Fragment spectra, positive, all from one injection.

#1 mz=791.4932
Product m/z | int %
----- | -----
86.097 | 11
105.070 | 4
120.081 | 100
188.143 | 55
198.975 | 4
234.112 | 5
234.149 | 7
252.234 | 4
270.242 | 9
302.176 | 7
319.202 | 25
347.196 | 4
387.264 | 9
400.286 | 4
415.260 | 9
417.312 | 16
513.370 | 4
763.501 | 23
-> Best ion formula, uncertain: C45H67N4O8+. (p = 0.61). It comes off at 8.2 min.
Fragment ions: 763.501 = C44H67N4O7+ loss of CO | 513.370 = C31H49N2O4+ | 417.312 = C25H41N2O3+ | 415.260 = C24H35N2O4+ | 400.286 = C25H38NO3+ | 387.264 = C23H35N2O3+ | 319.202 = C18H27N2O3+ | 302.176 = C18H24NO3+ | 270.242 = C16H32NO2+ | 234.149 = C14H20NO2+ | 234.112 = C13H16NO3+ | 188.143 = C13H18N+ | 120.081 = C8H10N+ | 86.097 = C5H12N+

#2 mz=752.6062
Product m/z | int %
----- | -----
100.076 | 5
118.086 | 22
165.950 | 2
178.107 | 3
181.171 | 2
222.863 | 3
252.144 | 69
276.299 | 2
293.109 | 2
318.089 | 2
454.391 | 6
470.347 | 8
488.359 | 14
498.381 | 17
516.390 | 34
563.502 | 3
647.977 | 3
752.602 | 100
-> Candidate ion formulas, none certain: C44H82NO8+ (74% of fragment height). Low-mass fragments fit 118.086 C5H12NO2+, 100.076 C5H10NO+. It comes off at 8.2 min.

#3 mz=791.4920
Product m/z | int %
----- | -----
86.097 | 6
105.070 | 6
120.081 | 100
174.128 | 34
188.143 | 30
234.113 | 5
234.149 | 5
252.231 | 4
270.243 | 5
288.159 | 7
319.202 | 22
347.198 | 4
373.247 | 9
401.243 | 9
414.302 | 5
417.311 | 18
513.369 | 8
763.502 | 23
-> Low-mass fragments fit 174.128 C12H16N+, 120.081 C8H10N+, 105.070 C8H9+, 86.097 C5H12N+. It comes off at 8.3 min.

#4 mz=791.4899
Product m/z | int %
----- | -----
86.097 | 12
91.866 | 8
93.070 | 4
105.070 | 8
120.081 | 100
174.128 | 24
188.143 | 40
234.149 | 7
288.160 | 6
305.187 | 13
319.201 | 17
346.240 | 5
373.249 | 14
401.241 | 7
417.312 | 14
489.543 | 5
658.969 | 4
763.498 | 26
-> Low-mass fragments fit 174.128 C12H16N+, 120.081 C8H10N+, 105.070 C8H9+, 86.097 C5H12N+. It comes off at 8.3 min.

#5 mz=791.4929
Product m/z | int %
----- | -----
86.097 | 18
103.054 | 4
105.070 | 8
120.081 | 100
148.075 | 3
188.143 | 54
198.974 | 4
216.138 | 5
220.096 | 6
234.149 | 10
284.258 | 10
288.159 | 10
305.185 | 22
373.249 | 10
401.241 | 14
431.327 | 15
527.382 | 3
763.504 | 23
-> Best ion formula, uncertain: C45H67N4O8+. (p = 0.58). It comes off at 8.4 min.
Fragment ions: 431.327 = C26H43N2O3+ | 373.249 = C22H33N2O3+ | 288.159 = C17H22NO3+ | 284.258 = C17H34NO2+ | 234.149 = C14H20NO2+ | 220.096 = C12H14NO3+ | 216.138 = C14H18NO+ | 188.143 = C13H18N+ | 120.081 = C8H10N+ | 105.070 = C8H9+ | 103.054 = C8H7+ | 86.097 = C5H12N+

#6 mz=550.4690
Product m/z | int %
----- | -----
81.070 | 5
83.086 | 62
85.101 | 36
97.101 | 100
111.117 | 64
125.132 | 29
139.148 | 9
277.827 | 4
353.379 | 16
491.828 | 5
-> Likely formula C30H60O7 ([M+NH4]+, ion C30H64NO7+). (p = 0.84). It comes off at 8.4 min.
Fragment ions: 353.379 = C24H49O+ | 139.148 = C10H19+ | 125.132 = C9H17+ | 111.117 = C8H15+ | 97.101 = C7H13+ | 85.101 = C6H13+ | 83.086 = C6H11+ | 81.070 = C6H9+

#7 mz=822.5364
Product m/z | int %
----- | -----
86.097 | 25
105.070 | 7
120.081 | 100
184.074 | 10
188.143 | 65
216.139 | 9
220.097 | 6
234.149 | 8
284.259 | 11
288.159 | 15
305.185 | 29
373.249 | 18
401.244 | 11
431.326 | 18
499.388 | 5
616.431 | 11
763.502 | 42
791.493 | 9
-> Low-mass fragments fit 120.081 C8H10N+, 105.070 C8H9+, 86.097 C5H12N+. It comes off at 8.4 min.

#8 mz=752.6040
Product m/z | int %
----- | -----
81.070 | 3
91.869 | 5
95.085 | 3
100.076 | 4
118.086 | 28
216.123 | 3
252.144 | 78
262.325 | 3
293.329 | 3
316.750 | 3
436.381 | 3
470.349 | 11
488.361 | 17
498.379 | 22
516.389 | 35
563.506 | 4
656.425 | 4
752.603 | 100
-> Low-mass fragments fit 118.086 C5H12NO2+, 100.076 C5H10NO+. It comes off at 8.4 min.

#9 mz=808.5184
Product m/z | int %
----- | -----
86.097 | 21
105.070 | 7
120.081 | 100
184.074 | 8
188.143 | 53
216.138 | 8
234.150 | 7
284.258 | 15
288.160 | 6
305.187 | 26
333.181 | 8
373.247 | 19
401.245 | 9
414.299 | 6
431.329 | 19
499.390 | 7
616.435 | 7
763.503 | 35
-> Best ion formula, uncertain: C45H70N5O8+. (p = 0.70). It comes off at 8.4 min.
Fragment ions: 763.503 = C44H67N4O7+ loss of CH3NO | 616.435 = C40H58NO4+ | 499.390 = C31H51N2O3+ | 431.329 = C29H41N3+• | 401.245 = C23H33N2O4+ | 333.181 = C18H25N2O4+ | 305.187 = C17H25N2O3+ | 288.160 = C17H22NO3+ | 284.258 = C17H34NO2+ | 234.150 = C14H20NO2+ | 216.138 = C14H18NO+ | 188.143 = C13H18N+ | 120.081 = C8H10N+ | 105.070 = C8H9+ | 86.097 = C5H12N+

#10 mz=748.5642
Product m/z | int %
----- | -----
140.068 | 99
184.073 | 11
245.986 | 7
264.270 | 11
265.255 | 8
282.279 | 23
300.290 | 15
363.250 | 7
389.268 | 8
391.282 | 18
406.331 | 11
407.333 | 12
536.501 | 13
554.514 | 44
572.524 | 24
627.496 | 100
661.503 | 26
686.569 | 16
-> Not annotated. It comes off at 8.4 min.

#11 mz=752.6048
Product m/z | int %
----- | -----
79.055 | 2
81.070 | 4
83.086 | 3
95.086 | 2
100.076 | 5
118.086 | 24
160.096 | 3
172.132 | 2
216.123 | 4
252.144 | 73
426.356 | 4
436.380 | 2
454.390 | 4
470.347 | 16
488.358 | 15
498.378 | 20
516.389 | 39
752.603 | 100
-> Candidate ion formulas, none certain: C44H82NO8+ (89% of fragment height). If right, neutral C44H81NO8, [M+H]+. If C44H82NO8+: main product ions: 516.389 C28H54NO7+, 498.378 C28H52NO6+, 488.358 C26H50NO7+, 470.347 C26H48NO6+, 454.390 C27H52NO4+, 252.144 C10H22NO6+, 216.123 C10H18NO4+, 160.096 C7H14NO3+, 118.086 C5H12NO2+, 100.076 C5H10NO+, 81.070 C6H9+. It comes off at 8.5 min.

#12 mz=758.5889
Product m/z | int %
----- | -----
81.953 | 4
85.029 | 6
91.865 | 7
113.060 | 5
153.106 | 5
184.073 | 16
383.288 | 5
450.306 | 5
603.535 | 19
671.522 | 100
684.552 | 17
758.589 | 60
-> Low-mass fragments fit 113.060 C6H9O2+, 85.029 C4H5O2+. It comes off at 8.5 min.

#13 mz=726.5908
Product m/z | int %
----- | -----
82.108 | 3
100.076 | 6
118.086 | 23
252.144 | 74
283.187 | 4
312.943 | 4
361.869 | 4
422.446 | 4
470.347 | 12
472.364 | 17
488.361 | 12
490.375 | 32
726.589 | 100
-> Low-mass fragments fit 118.086 C5H12NO2+, 100.076 C5H10NO+. It comes off at 8.5 min.

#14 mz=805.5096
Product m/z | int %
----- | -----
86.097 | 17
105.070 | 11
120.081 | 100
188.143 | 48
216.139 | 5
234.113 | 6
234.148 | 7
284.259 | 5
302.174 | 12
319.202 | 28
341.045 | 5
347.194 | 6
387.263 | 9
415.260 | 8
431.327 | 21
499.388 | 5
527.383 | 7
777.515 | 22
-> Best ion formula, uncertain: C46H69N4O8+. (p = 0.64). It comes off at 8.6 min.
Fragment ions: 777.515 = C45H69N4O7+ loss of CO | 499.388 = C31H51N2O3+ | 431.327 = C26H43N2O3+ | 415.260 = C24H35N2O4+ | 319.202 = C18H27N2O3+ | 302.174 = C18H24NO3+ | 284.259 = C17H34NO2+ | 234.148 = C14H20NO2+ | 234.113 = C13H16NO3+ | 216.139 = C14H18NO+ | 188.143 = C13H18N+ | 120.081 = C8H10N+ | 105.070 = C8H9+ | 86.097 = C5H12N+

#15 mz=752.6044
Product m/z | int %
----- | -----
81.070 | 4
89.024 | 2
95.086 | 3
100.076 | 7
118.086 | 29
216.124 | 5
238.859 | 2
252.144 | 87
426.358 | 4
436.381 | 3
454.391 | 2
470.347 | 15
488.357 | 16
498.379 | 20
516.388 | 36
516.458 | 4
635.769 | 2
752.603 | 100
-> Candidate ion formulas, none certain: C44H82NO8+ (74% of fragment height). If right, neutral C44H81NO8, [M+H]+. If C44H82NO8+: main product ions: 516.388 C28H54NO7+, 498.379 C28H52NO6+, 470.347 C26H48NO6+, 426.358 C25H48NO4+, 252.144 C10H22NO6+, 216.124 C10H18NO4+, 118.086 C5H12NO2+, 100.076 C5H10NO+, 81.070 C6H9+. It comes off at 8.6 min.

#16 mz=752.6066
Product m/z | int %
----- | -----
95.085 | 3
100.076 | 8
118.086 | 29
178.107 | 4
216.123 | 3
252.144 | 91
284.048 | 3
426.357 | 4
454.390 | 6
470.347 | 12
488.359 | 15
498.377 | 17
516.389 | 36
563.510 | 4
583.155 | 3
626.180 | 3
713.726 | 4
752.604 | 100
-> Candidate ion formulas, none certain: C44H82NO8+ (82% of fragment height). Low-mass fragments fit 118.086 C5H12NO2+, 100.076 C5H10NO+. It comes off at 8.7 min.

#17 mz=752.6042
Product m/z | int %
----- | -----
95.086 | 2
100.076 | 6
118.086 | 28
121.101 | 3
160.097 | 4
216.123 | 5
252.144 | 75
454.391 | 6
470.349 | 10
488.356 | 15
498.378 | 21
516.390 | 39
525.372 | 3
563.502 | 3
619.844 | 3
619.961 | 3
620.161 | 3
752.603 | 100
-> Candidate ion formulas, none certain: C44H82NO8+ (78% of fragment height). If right, neutral C44H81NO8, [M+H]+. If C44H82NO8+: peaks explained: 516.390 C28H54NO7+, 498.378 C28H52NO6+, 470.349 C26H48NO6+, 454.391 C27H52NO4+, 252.144 C10H22NO6+, 216.123 C10H18NO4+, 160.097 C7H14NO3+, 121.101 C9H13+, 118.086 C5H12NO2+, 100.076 C5H10NO+. It comes off at 8.7 min.

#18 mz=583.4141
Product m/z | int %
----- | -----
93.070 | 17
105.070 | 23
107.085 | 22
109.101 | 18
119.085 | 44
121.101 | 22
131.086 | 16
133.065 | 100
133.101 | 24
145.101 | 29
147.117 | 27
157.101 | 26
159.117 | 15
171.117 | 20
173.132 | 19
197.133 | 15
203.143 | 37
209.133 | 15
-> Likely formula C40H54O3 ([M+H]+, ion C40H55O3+). Class: Prenol lipids. (p = 0.90). It comes off at 8.7 min.
Fragment ions: 209.133 = C16H17+ | 203.143 = C14H19O+ | 197.133 = C15H17+ | 173.132 = C13H17+ | 171.117 = C13H15+ | 159.117 = C12H15+ | 157.101 = C12H13+ | 147.117 = C11H15+ | 145.101 = C11H13+ | 133.101 = C10H13+ | 133.065 = C9H9O+ | 131.086 = C10H11+ | 121.101 = C9H13+ | 119.085 = C9H11+ | 109.101 = C8H13+ | 107.085 = C8H11+ | 105.070 = C8H9+ | 93.070 = C7H9+
Candidates for C40H54O3 [M+H]+, with the chance of each: 0.10 CC(C#CC1=C(C)CC(O)CC1(C)C)=CC=CC(C)=CC=CC=C(C)C=CC=C(C)C=CC(=O)C1(C)CC(O)CC1(C)C (in silico) | 0.06 CC(C=CC=C(C)C=CC1=C(C)C(=O)CCC1(C)C)=CC=CC=C(C)C=CC=C(C)C=CC1C(C)C(=O)C(O)CC1(C)C | 0.84 something else

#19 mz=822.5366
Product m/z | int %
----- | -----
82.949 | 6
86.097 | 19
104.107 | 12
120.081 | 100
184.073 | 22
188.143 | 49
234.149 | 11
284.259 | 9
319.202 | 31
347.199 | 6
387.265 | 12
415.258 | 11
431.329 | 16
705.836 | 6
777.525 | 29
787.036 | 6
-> Low-mass fragments fit 120.081 C8H10N+, 104.107 C5H14NO+, 86.097 C5H12N+. It comes off at 8.7 min.

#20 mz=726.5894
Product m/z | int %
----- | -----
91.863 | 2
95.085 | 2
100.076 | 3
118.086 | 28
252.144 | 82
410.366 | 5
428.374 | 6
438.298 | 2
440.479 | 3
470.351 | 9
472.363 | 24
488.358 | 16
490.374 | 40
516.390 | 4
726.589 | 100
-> Candidate ion formulas, none certain: C42H80NO8+ (82% of fragment height). If right, neutral C42H79NO8, [M+H]+. If C42H80NO8+: fragments: 516.390 C28H54NO7+, 490.374 C26H52NO7+, 488.358 C26H50NO7+, 472.363 C26H50NO6+, 428.374 C25H50NO4+, 252.144 C10H22NO6+, 118.086 C5H12NO2+. It comes off at 8.7 min.

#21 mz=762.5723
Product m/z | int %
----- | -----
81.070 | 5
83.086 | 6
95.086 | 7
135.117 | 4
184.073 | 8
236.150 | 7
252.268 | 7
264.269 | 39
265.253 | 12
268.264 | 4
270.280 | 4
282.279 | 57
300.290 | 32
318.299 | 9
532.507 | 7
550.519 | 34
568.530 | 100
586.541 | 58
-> Best ion formula, uncertain: C41H80NO11+. (p = 0.54). It comes off at 8.7 min.
Fragment ions: 586.541 = C35H72NO5+ | 568.530 = C35H70NO4+ | 550.519 = C35H68NO3+ | 300.290 = C18H38NO2+ | 282.279 = C18H36NO+ | 270.280 = C17H36NO+ | 268.264 = C17H34NO+ | 265.253 = C18H33O+ | 264.269 = C18H34N+ | 236.150 = C10H22NO5+ | 135.117 = C10H15+ | 95.086 = C7H11+ | 83.086 = C6H11+ | 81.070 = C6H9+

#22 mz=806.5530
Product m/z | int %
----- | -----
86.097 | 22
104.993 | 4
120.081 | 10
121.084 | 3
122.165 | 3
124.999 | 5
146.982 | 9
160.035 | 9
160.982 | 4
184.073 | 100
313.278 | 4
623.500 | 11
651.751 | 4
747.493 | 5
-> Low-mass fragments fit 120.081 C8H10N+, 86.097 C5H12N+. It comes off at 8.8 min.

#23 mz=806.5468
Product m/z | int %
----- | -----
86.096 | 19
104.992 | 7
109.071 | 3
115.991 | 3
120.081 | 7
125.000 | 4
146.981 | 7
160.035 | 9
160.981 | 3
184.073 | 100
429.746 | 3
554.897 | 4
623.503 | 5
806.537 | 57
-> Low-mass fragments fit 120.081 C8H10N+, 86.096 C5H12N+. It comes off at 8.8 min.

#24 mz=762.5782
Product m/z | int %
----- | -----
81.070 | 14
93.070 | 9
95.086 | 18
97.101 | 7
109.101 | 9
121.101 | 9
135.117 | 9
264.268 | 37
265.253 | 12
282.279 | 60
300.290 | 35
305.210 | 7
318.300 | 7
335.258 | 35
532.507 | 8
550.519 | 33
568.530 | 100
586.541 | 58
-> Low-mass fragments fit 135.117 C10H15+, 121.101 C9H13+, 109.101 C8H13+, 97.101 C7H13+, 95.086 C7H11+, 93.070 C7H9+, 81.070 C6H9+. It comes off at 8.8 min.

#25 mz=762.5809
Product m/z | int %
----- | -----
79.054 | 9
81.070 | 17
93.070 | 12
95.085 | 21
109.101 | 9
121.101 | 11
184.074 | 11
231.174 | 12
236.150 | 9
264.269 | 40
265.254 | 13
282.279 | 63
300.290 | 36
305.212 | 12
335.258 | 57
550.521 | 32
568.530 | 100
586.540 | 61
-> Low-mass fragments fit 121.101 C9H13+, 109.101 C8H13+, 95.085 C7H11+, 93.070 C7H9+, 81.070 C6H9+, 79.054 C6H7+. It comes off at 8.8 min.

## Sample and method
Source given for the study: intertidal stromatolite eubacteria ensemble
MS platform: Q Exactive
Preparation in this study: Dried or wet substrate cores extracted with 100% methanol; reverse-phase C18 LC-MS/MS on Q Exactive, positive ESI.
Run details: time: day 2; setting: Middle of pool; extract: methanol (100%); method: C18 reverse phase, positive ESI, Q Exactive; core depth: middle; material: stromatolite substrate core
Dataset: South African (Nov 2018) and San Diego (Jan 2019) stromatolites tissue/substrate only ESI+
